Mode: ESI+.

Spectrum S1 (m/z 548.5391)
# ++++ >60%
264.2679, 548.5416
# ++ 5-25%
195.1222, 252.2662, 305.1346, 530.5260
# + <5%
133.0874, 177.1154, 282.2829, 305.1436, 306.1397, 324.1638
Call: Ion formula probably C36H70NO2+. This ion alone may not settle the call. RT 6.8 min.
Fragment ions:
  264.2679 = C18H34N+
  548.5416 = precursor

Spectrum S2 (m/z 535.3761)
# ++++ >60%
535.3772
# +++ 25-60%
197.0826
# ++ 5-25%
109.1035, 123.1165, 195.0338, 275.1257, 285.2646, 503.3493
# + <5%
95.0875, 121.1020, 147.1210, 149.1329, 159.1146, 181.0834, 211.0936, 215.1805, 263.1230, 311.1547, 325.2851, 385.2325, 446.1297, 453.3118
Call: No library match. No confident formula. By mass alone: 149.1329 C11H17+, 123.1165 C9H15+, 121.1020 C9H13+. RT 9.6 min.

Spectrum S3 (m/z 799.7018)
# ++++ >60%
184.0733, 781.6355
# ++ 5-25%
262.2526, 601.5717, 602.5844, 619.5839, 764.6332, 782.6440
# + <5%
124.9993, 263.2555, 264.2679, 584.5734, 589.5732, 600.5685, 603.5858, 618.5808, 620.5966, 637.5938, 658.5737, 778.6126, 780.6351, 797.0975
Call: Tentatively the lipid SM 42:0;O2 (C47H97N2O6P, [M+H-H2O]+). RT 7.4 min.
Fragment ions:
  184.0733 = C5H15NO4P+
  262.2526 = C18H32N+
  601.5717 = C37H78O3P+

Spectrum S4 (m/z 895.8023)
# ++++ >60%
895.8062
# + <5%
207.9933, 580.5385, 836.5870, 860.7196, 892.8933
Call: Ion formula probably C57H108NaO5+. This ion alone may not settle the call. RT 11.4 min.

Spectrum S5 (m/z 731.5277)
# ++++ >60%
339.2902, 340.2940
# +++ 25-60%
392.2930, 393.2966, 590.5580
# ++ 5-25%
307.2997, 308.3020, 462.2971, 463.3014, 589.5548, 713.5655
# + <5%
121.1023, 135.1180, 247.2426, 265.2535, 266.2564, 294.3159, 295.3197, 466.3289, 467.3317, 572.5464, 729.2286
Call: Tentatively the lipid PE 34:3 (C39H72NO8P, [M+NH4]+). RT 7.8 min.

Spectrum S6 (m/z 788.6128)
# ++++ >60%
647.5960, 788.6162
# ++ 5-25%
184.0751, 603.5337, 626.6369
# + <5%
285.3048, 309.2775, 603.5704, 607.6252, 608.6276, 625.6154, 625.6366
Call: Ion formula probably C44H87NO8P+. RT 8.2 min.
Fragment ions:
  184.0751 = C12H10NO+
  603.5337 = C39H71O4+
  647.5960 = C42H79O4+
  788.6162 = precursor

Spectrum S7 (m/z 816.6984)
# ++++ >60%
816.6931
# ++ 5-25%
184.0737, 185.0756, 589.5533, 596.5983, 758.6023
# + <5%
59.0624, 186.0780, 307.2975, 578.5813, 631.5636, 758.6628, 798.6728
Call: Ion formula probably C46H95N3O6P+. This ion alone may not settle the call. RT 7.6 min.

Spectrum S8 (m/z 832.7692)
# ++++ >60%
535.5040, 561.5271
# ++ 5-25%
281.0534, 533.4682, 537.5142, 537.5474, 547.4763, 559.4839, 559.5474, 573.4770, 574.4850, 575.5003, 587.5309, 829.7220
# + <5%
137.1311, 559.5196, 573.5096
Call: The ion is C53H102NO5+. A better scan would help confirm this. RT 10.6 min.

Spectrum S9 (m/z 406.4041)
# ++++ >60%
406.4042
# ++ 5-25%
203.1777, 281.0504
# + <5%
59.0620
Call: Ion formula probably C27H52NO+. A better scan would help confirm this. RT 6.4 min.

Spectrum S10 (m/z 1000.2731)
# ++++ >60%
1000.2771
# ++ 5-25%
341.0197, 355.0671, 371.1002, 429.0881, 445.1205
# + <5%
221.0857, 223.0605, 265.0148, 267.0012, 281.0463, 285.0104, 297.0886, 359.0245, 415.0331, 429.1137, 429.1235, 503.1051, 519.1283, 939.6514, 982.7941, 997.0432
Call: Likely siloxane background ion. RT 8.2 min.

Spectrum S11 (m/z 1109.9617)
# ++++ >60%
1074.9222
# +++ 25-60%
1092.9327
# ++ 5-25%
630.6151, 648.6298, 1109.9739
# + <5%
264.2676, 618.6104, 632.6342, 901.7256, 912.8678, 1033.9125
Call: C66H129N2O10+; most likely C66H125NO10 as [M+NH4]+. No structure assigned. RT 10.1 min.

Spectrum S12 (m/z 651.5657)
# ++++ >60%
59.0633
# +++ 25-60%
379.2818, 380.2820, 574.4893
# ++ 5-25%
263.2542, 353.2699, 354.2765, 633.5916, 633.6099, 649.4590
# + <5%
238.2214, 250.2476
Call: The ion is C42H76NaO3+. This ion alone may not settle the call. RT 7.7 min.

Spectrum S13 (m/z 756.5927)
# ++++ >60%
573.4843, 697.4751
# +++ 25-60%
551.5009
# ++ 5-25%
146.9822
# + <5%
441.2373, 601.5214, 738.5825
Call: Ion formula probably C43H82NO9+. A better scan would help confirm this. RT 6.5 min.

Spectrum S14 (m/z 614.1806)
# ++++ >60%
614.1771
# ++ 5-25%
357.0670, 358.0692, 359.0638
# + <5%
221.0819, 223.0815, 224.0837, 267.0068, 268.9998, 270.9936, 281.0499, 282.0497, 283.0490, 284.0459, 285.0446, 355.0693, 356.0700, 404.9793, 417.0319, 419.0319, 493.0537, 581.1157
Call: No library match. Tentative formulas, best first: C25H32N3O15+ (93% of fragment height). RT 7.7 min.

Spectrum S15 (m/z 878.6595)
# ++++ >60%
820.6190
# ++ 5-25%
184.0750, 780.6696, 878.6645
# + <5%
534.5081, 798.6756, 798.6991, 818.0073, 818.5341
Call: Ion formula probably C51H93NO8P+. RT 7.2 min.
Fragment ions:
  184.0750 = C12H10NO+
  820.6190 = C48H87NO7P+ (loss of C3H6O)
  878.6645 = precursor

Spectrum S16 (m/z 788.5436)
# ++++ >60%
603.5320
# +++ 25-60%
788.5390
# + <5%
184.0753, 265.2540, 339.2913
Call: The ion is C42H79NO10P+. A better scan would help confirm this. RT 18.1 min.

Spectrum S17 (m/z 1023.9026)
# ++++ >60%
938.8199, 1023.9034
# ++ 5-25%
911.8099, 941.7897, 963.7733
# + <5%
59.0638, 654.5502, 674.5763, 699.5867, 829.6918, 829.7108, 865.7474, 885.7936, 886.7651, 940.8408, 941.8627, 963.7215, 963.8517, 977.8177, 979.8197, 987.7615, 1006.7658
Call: Ion formula probably C65H119N2O6+. This ion alone may not settle the call. RT 11.1 min.
Fragment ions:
  911.8099 = C59H107O6+
  938.8199 = C60H108NO6+ (loss of C5H11N)
  1023.9034 = precursor

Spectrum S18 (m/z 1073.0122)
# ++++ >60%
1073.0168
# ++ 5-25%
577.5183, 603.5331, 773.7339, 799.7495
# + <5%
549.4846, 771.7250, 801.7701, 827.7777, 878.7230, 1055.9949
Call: Ion formula probably C69H134NO6+. A better scan would help confirm this. RT 12.8 min.

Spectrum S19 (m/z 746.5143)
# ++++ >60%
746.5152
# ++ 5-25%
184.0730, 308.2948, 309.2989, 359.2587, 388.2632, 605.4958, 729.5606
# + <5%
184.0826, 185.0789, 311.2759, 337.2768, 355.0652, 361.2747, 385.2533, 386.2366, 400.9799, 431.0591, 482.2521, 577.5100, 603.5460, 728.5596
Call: Ion formula probably C43H73NO7P+. A better scan would help confirm this. RT 6.0 min.
Fragment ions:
  184.0730 = C5H15NO4P+
  308.2948 = C20H38NO+
  311.2759 = C23H35+
  359.2587 = C23H35O3+
  361.2747 = C23H37O3+
  605.4958 = C41H65O3+
  746.5152 = precursor

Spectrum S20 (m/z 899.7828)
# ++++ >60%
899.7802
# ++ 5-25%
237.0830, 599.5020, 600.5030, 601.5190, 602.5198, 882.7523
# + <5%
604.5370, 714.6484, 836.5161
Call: Ion formula probably C57H104NO6+. What was isolated is the M+1 isotope of that ion. RT 12.7 min.

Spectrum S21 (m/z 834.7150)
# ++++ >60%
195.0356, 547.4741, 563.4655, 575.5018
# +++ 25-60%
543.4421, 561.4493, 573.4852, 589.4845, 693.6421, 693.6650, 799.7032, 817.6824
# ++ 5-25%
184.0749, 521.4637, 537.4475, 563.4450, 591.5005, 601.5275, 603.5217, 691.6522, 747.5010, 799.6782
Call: Ion formula probably C51H96NO7+. RT 8.9 min.
Fragment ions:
  547.4741 = C35H63O4+
  561.4493 = C35H61O5+
  563.4655 = C35H63O5+
  575.5018 = C37H67O4+
  589.4845 = C37H65O5+
  591.5005 = C37H67O5+
  603.5217 = C35H71O7+
  693.6421 = C44H85O5+
  799.6782 = C51H91O6+ (loss of H2O + NH3)
  799.7032 = C51H93NO5+•

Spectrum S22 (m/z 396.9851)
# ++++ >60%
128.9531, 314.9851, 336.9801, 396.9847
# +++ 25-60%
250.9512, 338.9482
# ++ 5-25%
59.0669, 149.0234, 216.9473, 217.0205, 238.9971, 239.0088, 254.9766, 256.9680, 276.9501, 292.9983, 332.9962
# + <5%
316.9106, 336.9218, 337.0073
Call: Likely inorganic or metal-containing ion. RT 17.6 min.

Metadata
Method: positive ion mode
Run type: pooled QC
Data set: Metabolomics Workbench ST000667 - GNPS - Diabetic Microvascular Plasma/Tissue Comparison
